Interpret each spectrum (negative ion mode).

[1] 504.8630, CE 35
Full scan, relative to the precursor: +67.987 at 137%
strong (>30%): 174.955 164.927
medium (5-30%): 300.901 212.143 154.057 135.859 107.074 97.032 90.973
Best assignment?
Reads as inorganic or metal-containing ion. Confidence 0.65. RT = 5.9 min

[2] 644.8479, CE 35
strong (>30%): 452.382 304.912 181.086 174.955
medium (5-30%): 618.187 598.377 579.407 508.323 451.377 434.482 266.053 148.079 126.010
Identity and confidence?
Reads as inorganic or metal-containing ion. This scan alone may not settle the call. Confidence 0.78. The spectrum may be mixed. RT = 5.9 min

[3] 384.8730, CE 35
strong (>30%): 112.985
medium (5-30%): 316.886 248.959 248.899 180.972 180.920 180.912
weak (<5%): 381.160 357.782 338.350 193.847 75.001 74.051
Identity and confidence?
Reads as inorganic or metal-containing ion. Confidence 0.80. The spectrum may be mixed. RT = 5.9 min

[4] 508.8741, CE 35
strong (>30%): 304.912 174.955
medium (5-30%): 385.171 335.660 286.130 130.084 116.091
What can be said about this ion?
Reads as inorganic or metal-containing ion. This scan alone may not settle the call. Confidence 0.78. The spectrum may be mixed. RT = 5.9 min

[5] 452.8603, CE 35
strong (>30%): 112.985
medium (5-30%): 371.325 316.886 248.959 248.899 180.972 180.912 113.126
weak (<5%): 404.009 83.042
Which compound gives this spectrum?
Reads as inorganic or metal-containing ion. Confidence 0.80. The spectrum may be mixed. RT = 5.9 min

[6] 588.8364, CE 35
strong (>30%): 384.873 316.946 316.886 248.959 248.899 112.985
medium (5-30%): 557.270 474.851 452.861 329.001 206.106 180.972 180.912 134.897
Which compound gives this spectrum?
Reads as inorganic or metal-containing ion. Confidence 0.80. The spectrum may be mixed. RT = 5.9 min

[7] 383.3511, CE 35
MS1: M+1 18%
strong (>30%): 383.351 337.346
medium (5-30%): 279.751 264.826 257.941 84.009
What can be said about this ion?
Best ion formula, uncertain: C24H47O3-. Class: Fatty Acyls. Confidence 0.85. RT = 5.9 min.
Peak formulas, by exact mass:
- 337.346 C23H45O- (CH2O2 lost)
- 383.351 C24H47O3- precursor

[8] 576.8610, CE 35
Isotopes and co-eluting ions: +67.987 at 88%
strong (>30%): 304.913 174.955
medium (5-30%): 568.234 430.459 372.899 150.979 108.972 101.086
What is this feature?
Reads as inorganic or metal-containing ion. Confidence 0.80. RT = 5.9 min

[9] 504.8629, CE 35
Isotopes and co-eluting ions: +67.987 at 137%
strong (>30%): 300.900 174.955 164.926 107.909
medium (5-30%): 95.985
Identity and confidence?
Reads as inorganic or metal-containing ion. Confidence 0.65. RT = 5.9 min

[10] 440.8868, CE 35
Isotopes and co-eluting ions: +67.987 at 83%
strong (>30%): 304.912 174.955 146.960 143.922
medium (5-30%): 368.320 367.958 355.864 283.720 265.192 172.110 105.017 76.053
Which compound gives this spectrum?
Reads as inorganic or metal-containing ion. Confidence 0.65. RT = 5.9 min

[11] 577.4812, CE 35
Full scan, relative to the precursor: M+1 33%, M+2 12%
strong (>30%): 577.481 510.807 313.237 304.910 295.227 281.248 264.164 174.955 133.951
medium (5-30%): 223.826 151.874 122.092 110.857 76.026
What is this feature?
Best ion formula, uncertain: C36H65O5-. This scan alone may not settle the call. RT = 6.0 min

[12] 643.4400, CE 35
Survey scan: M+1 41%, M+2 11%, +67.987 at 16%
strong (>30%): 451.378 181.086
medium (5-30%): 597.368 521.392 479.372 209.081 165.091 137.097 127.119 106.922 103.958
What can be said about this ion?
Best ion formula, uncertain: C35H63O10-. Confidence 0.61. RT = 6.0 min.
Peak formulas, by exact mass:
- 137.097 C9H13O-
- 165.091 C10H13O2-
- 181.086 C10H13O3-
- 209.081 C11H13O4-
- 451.378 C28H51O4- (C7H12O6 lost)
- 479.372 C29H51O5- (C6H12O5 lost)

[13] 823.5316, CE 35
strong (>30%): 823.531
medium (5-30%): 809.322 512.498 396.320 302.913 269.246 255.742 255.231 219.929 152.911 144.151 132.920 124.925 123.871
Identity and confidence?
Best ion formula, uncertain: C42H80O13P-. This scan alone may not settle the call. RT = 6.0 min

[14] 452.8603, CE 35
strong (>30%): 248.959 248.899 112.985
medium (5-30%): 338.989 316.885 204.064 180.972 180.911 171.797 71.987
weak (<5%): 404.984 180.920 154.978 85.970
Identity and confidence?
Reads as inorganic or metal-containing ion. Confidence 0.80. The spectrum may be mixed. RT = 6.0 min

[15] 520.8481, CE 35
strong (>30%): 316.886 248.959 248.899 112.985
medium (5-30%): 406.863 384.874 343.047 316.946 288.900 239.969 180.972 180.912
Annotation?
Reads as inorganic or metal-containing ion. Confidence 0.80. The spectrum may be mixed. RT = 6.0 min

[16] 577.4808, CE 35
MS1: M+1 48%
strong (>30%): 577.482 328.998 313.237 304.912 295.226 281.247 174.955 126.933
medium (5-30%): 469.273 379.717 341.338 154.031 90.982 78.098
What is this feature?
The ion is C36H65O5-. This scan alone may not settle the call. Some main peaks are unassigned, so the spectrum may be mixed. RT = 6.0 min

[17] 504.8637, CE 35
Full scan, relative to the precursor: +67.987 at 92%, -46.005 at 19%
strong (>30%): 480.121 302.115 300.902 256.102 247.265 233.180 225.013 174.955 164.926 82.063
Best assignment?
Reads as inorganic or metal-containing ion. This scan alone may not settle the call. Confidence 0.78. RT = 6.0 min

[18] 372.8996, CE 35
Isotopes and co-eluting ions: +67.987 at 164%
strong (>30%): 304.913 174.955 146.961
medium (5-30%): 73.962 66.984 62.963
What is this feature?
Reads as inorganic or metal-containing ion. Confidence 0.80. RT = 6.0 min

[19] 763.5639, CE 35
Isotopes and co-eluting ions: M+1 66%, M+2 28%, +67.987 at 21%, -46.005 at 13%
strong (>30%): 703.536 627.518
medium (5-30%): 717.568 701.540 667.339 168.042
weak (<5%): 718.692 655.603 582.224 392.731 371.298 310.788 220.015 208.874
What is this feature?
Best ion formula, uncertain: C40H80N2O9P-. This scan alone may not settle the call. Confidence 0.74. RT = 6.0 min.
Peak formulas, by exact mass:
- 168.042 C4H11NO4P-
- 220.015 C10H7NO3P-
- 703.536 C38H76N2O7P- (C2H4O2 lost)

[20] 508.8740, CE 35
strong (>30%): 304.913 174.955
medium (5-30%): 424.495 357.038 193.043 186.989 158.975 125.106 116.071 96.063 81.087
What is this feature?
Reads as inorganic or metal-containing ion. This scan alone may not settle the call. Confidence 0.78. The spectrum may be mixed. RT = 6.0 min

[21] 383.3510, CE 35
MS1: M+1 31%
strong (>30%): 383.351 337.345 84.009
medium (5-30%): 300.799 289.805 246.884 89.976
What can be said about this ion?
Best ion formula, uncertain: C24H47O3-. This scan alone may not settle the call. RT = 6.0 min

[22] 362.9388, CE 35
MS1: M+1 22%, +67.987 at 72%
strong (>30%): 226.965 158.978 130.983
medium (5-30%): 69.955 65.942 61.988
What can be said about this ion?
Reads as inorganic or metal-containing ion. Confidence 0.80. RT = 6.0 min

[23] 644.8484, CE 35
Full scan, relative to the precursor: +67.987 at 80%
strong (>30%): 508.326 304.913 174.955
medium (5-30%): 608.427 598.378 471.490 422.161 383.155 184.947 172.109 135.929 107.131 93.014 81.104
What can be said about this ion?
Reads as inorganic or metal-containing ion. This scan alone may not settle the call. Confidence 0.78. RT = 6.0 min

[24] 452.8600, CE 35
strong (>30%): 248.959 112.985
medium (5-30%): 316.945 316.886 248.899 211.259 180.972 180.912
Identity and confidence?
Reads as inorganic or metal-containing ion. Confidence 0.80. The spectrum may be mixed. RT = 6.0 min

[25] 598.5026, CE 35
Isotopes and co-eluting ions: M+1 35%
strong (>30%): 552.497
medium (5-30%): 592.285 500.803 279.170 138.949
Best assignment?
Best ion formula, uncertain: C35H68NO6-. Confidence 0.77. RT = 6.0 min.
Peak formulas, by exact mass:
- 552.497 C34H66NO4- (CH2O2 lost)

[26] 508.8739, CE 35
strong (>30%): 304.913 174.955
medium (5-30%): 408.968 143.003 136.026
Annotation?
Reads as inorganic or metal-containing ion. Confidence 0.65. The spectrum may be mixed. RT = 6.1 min

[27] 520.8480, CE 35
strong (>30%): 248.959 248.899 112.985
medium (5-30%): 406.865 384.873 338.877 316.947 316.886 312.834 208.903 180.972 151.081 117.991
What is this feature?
Reads as inorganic or metal-containing ion. Confidence 0.80. The spectrum may be mixed. RT = 6.1 min

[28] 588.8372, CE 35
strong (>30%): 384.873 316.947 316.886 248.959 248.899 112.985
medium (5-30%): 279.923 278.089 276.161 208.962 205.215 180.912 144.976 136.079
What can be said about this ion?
Reads as inorganic or metal-containing ion. Confidence 0.80. The spectrum may be mixed. RT = 6.1 min

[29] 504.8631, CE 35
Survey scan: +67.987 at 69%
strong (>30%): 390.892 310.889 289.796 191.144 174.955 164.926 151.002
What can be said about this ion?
Reads as inorganic or metal-containing ion. Confidence 0.65. RT = 6.1 min

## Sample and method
Sample origin: Homo sapiens
MS platform: Obitrap ID-X Tribrid
Study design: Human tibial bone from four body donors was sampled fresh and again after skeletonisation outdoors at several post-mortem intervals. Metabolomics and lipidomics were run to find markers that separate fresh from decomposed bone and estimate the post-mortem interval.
Material: tibial bone
Time: 790 days post-mortem
Decomposition stage: Skeletonised
Method: HILIC, negative ESI, metabolomics
Clinical group: deceased body donor
Title: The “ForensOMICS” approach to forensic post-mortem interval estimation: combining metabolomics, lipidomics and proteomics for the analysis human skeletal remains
